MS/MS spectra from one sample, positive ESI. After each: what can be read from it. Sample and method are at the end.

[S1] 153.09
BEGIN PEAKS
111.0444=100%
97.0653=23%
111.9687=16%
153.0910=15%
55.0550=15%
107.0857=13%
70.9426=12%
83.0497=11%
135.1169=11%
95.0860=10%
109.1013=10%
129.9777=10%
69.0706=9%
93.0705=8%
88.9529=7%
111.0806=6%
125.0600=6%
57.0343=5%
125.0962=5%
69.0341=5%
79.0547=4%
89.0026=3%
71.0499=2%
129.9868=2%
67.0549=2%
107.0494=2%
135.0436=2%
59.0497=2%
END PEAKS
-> No confident formula. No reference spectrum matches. Retention time: 2.5 min.

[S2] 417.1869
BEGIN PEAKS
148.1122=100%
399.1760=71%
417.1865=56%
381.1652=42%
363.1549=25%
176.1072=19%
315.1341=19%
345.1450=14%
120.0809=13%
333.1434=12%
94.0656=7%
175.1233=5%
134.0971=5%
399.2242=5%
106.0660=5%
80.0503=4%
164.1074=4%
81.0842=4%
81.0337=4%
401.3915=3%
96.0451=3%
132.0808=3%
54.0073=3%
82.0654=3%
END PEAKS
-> No confident formula. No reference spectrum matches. Retention time: 1.0 min.

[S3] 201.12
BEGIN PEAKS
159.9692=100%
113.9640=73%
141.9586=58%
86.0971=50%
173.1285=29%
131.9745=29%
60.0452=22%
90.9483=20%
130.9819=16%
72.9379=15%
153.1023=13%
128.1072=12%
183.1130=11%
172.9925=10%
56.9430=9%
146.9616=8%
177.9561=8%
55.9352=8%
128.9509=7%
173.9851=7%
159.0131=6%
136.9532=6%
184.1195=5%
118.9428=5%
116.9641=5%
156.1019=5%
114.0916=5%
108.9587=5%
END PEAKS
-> No confident formula. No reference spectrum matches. Retention time: 0.7 min.

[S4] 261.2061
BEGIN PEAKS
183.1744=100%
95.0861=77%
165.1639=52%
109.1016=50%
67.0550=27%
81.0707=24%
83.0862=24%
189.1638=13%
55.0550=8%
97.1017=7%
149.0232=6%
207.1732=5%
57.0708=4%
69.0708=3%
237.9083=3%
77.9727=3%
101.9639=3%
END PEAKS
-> No confident formula. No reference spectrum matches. Retention time: 3.7 min.

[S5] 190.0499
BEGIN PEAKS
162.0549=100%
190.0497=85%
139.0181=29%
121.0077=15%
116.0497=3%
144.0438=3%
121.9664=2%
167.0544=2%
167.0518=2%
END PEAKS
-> No confident formula. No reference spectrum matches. Retention time: 1.7 min.

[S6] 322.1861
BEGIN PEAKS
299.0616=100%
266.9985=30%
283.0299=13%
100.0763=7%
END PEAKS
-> Reads as siloxane background ion. Estimated probability 0.95. Retention time: 2.4 min.

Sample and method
Sample origin: Alternaria tenuissima
Mass spectrometer: Q Exactive Plus
Preparation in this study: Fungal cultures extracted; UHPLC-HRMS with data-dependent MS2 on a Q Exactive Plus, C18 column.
Method: UHPLC-HRMS ddMS2 C18 Q Exactive Plus
Data set: environmental fungi dataset 01
Tags: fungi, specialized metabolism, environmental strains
